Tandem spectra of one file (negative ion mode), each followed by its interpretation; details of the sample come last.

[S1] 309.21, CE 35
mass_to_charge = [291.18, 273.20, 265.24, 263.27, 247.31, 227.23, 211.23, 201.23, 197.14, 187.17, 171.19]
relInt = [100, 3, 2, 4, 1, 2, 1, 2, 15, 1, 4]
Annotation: Tentative composition C18H29O4-. This scan alone may not settle the call. It comes off at 2252 s.

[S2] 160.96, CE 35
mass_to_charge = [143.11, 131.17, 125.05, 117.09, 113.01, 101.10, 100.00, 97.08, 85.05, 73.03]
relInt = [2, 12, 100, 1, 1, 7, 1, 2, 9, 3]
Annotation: Tentative composition C6H3Cl2O-. Possibly formed in the source. It comes off at 2253 s.

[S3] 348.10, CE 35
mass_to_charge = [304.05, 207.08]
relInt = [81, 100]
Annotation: [M-H]- of C16H19N3O4S; a weak lead is Ampicillin, CC1(C)SC2C(NC(=O)C(N)c3ccccc3)C(=O)N2C1C(=O)O or something close to it. This scan alone may not settle the call. (p = 0.68). It comes off at 2253 s.
Possible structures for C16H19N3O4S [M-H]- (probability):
Ampicillin, CC1(C)SC2C(NC(=O)C(N)c3ccccc3)C(=O)N2C1C(=O)O: 0.68
Penicillin T, CC1(C)SC2C(NC(=O)Cc3ccc(N)cc3)C(=O)N2C1C(=O)O: 0.03
none of these: 0.29

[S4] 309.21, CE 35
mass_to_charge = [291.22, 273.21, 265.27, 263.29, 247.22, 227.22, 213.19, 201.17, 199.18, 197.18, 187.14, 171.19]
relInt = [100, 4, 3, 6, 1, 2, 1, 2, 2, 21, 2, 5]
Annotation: Tentative composition C18H29O4-. This scan alone may not settle the call. It comes off at 2254 s.

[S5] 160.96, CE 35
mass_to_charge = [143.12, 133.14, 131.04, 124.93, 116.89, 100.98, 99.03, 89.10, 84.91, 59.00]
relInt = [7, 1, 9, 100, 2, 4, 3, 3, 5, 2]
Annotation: Tentative composition C6H3Cl2O-. Possibly formed in the source. It comes off at 2254 s.

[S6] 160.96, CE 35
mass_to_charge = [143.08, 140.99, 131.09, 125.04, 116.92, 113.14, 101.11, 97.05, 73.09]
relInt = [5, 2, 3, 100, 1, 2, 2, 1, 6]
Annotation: Tentative composition C6H3Cl2O-. Possibly formed in the source. It comes off at 2256 s.

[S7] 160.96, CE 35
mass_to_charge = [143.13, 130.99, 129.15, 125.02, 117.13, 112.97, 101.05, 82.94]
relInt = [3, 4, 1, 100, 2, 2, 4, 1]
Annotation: Tentative composition C6H3Cl2O-. Possibly formed in the source. It comes off at 2257 s.

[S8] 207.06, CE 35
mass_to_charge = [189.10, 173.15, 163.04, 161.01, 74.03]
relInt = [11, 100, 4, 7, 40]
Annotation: Tentative composition C10H11N2OS-. Possibly formed in the source. It comes off at 2258 s.

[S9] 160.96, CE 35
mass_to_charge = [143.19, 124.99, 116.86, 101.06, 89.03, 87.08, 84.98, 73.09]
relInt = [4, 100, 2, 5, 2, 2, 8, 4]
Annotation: Ion formula C6H3Cl2O-; adduct and structure open. This scan alone may not settle the call. It comes off at 2259 s.

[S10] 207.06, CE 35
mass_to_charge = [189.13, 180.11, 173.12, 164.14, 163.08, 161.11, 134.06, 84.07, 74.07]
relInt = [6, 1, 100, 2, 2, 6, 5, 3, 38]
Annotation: Tentative composition C10H11N2OS-. Possibly formed in the source. It comes off at 2260 s.

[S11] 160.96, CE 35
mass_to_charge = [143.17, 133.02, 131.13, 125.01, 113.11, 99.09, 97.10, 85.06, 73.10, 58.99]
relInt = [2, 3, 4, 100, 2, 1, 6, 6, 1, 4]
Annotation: Ion formula C6H3Cl2O-; adduct and structure open. This scan alone may not settle the call. It comes off at 2261 s.

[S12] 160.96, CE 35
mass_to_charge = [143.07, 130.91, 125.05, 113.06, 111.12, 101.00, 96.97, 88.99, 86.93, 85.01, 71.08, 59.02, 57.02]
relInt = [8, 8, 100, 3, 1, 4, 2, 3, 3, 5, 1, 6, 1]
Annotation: Ion formula C6H3Cl2O-; adduct and structure open. This scan alone may not settle the call. It comes off at 2263 s.

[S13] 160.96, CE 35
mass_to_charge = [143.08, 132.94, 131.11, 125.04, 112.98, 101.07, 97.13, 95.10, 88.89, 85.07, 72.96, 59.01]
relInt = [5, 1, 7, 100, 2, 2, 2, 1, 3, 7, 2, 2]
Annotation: Ion formula C6H3Cl2O-; adduct and structure open. This scan alone may not settle the call. It comes off at 2265 s.

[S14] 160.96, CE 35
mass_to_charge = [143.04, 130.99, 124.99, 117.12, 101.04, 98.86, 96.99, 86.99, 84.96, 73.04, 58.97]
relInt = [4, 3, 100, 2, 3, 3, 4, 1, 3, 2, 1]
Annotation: Ion formula C6H3Cl2O-; adduct and structure open. This scan alone may not settle the call. It comes off at 2266 s.

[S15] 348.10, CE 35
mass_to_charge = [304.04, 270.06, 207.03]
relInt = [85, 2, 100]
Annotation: [M-H]- of C16H19N3O4S; a weak lead is Ampicillin, CC1(C)SC2C(NC(=O)C(N)c3ccccc3)C(=O)N2C1C(=O)O or something close to it. This scan alone may not settle the call. (p = 0.68). It comes off at 2267 s.
Possible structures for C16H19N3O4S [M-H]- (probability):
Ampicillin, CC1(C)SC2C(NC(=O)C(N)c3ccccc3)C(=O)N2C1C(=O)O: 0.68
Penicillin T, CC1(C)SC2C(NC(=O)Cc3ccc(N)cc3)C(=O)N2C1C(=O)O: 0.03
none of these: 0.29

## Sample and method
Listed for the study as a whole: Jatropha curcas, blank sample
Instrument: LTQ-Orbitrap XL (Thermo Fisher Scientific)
Run details: organism: Jatropha curcas; isolate: KDRI2022_SE15_JC0001; tissue: fruit
Dataset: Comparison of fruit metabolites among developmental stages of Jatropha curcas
